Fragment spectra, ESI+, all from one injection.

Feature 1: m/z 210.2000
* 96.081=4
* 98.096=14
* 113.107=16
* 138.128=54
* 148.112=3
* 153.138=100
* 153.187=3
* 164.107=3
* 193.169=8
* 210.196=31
No formula scored well. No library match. RT 30.3 min.

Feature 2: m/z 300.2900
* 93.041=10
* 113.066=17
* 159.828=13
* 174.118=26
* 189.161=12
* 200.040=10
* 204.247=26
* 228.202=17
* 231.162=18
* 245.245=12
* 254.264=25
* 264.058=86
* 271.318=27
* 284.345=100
Best ion formula, uncertain: C18H38NO2+. Some main peaks are unassigned, so the spectrum may be mixed. RT 29.3 min.

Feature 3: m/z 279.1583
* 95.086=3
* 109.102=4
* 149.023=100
[M+H]+ of C16H22O4; a weak lead is Dibutyl phthalate, CCCCOC(=O)c1ccccc1C(=O)OCCCC or something close to it. RT 30.5 min.
Ranked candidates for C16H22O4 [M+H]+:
  0.52 Dibutyl phthalate, CCCCOC(=O)c1ccccc1C(=O)OCCCC
  0.07 Diisobutyl phthalate, CC(C)COC(=O)c1ccccc1C(=O)OCC(C)C
  0.05 MEHP, CCCCC(CC)COC(=O)c1ccccc1C(=O)O
  0.36 something else
Peaks:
  m/z 149.023 C8H5O3+

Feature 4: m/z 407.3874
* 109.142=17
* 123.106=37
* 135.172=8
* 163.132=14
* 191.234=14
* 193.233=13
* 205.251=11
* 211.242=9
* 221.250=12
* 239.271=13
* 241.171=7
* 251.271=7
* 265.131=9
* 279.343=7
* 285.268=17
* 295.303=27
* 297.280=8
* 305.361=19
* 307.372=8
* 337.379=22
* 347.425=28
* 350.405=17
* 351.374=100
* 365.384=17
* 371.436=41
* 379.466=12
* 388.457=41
Best ion formula, uncertain: C27H51O2+. A better scan would help confirm this. RT 29.9 min.

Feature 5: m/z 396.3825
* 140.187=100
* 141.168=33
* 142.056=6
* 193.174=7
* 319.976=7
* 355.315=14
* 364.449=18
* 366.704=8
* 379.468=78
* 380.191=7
Ion formula C25H50NO2+; adduct and structure open. A better scan would help confirm this. RT 29.7 min.

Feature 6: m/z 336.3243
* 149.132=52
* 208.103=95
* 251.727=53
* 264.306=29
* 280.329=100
Ion formula C22H42NO+; adduct and structure open. A better scan would help confirm this. Some main peaks are unassigned, so the spectrum may be mixed. RT 29.0 min.

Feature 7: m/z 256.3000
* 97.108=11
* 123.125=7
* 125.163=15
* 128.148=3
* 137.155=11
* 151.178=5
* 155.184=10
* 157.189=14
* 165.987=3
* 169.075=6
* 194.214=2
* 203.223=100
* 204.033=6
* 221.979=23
Best ion formula, uncertain: C17H38N+. A better scan would help confirm this. Some main peaks are unassigned, so the spectrum may be mixed. RT 28.8 min.

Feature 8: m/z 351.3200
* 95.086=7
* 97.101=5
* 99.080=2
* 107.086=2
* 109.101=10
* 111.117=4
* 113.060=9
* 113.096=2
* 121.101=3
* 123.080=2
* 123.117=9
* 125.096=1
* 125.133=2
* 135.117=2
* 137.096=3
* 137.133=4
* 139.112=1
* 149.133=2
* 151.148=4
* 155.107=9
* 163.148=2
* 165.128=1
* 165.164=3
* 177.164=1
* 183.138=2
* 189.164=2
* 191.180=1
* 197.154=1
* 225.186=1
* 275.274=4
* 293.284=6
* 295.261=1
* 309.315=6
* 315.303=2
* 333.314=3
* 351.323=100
By mass alone: 151.148 C11H19+, 149.133 C11H17+, 137.133 C10H17+, 135.117 C10H15+, 125.133 C9H17+, 123.117 C9H15+, 121.101 C9H13+, 111.117 C8H15+, 109.101 C8H13+, 107.086 C8H11+, 97.101 C7H13+, 95.086 C7H11+. No formula scored well. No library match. RT 30.5 min.

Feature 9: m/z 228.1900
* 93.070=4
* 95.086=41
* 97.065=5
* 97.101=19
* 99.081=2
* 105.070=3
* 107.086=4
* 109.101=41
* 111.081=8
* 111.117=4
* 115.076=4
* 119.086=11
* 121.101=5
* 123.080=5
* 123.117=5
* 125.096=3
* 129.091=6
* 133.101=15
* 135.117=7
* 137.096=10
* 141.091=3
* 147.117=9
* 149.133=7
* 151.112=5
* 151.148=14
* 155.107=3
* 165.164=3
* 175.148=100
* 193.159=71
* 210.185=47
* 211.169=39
No formula scored well. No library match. RT 29.1 min.

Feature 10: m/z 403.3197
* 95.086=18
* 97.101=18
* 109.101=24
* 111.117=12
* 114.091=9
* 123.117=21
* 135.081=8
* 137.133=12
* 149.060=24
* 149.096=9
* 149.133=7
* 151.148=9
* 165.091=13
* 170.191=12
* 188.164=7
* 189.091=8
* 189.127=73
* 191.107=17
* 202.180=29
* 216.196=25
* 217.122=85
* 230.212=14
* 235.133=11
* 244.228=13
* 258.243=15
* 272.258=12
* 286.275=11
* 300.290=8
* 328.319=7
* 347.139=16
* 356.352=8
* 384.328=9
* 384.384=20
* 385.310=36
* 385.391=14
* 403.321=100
Best ion formula, uncertain: C26H43O3+. RT 29.7 min.
Peaks:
  m/z 95.086 C7H11+
  m/z 97.101 C7H13+
  m/z 109.101 C8H13+
  m/z 111.117 C8H15+
  m/z 123.117 C9H15+
  m/z 135.081 C9H11O+
  m/z 137.133 C10H17+
  m/z 149.060 C9H9O2+
  m/z 149.096 C10H13O+
  m/z 149.133 C11H17+
  m/z 151.148 C11H19+
  m/z 165.091 C10H13O2+
  m/z 189.091 C12H13O2+
  m/z 189.127 C13H17O+
  m/z 191.107 C12H15O2+
  m/z 217.122 C14H17O2+
  m/z 235.133 C14H19O3+
  m/z 385.310 C26H41O2+
  m/z 403.321 C26H43O3+ precursor

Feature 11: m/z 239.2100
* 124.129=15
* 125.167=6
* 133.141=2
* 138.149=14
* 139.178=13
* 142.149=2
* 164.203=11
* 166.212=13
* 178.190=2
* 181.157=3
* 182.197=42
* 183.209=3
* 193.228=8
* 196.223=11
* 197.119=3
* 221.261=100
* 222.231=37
Ion formula C14H27N2O+; adduct and structure open. A better scan would help confirm this. Some main peaks are unassigned, so the spectrum may be mixed. RT 29.6 min.

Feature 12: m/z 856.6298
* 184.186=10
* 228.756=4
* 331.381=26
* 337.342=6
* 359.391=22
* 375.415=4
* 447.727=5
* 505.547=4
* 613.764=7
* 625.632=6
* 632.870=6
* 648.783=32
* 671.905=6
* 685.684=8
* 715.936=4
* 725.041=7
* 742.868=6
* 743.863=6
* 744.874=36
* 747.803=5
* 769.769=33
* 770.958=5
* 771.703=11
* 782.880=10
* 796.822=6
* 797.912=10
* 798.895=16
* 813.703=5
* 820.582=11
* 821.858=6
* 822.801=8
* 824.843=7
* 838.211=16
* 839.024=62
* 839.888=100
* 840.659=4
Best ion formula, uncertain: C44H90NO14+. A better scan would help confirm this. Some main peaks are unassigned, so the spectrum may be mixed. RT 30.1 min.

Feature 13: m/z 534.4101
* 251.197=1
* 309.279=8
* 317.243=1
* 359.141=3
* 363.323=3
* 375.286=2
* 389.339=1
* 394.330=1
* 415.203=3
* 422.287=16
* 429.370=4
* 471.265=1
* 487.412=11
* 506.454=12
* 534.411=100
Likely formula C30H57NO5 ([M+Na]+, ion C30H57NNaO5+). RT 30.0 min.
Peaks:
  m/z 251.197 C14H28NaO2+
  m/z 309.279 C20H37O2+
  m/z 317.243 C19H34NaO2+
  m/z 363.323 C22H44NaO2+
  m/z 375.286 C22H40NaO3+
  m/z 422.287 C22H41NNaO5+
  m/z 534.411 C30H57NNaO5+ precursor

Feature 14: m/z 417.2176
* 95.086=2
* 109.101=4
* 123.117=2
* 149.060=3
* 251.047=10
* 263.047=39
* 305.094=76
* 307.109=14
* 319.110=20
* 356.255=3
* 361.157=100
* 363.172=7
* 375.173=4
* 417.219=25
Neutral losses: C4H8 to 361.157. Ranked ion formulas (unconfirmed): C24H34O4P+ (91% of fragment height); C26H29N2O3+ (91% of fragment height). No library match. RT 30.0 min.

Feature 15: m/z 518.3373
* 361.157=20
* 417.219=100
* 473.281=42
Neutral losses: C2H7N to 473.281. Ranked ion formulas (unconfirmed): C32H44N3O3+ (95% of fragment height). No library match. RT 30.1 min.

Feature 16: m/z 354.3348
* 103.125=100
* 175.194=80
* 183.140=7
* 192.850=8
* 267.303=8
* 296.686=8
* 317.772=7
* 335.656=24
Ion formula C22H44NO2+; adduct and structure open. A better scan would help confirm this. Some main peaks are unassigned, so the spectrum may be mixed. RT 30.0 min.

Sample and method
Species: Homo sapiens
Acquired on: LTQ Orbitrap Velos
Method: lipidomics LC-MS/MS positive mode, HSS T3 column, LTQ Orbitrap Velos
Time: 12 h
Material: primary human airway epithelial cells
Treatment: icMERS-CoV infection
Title: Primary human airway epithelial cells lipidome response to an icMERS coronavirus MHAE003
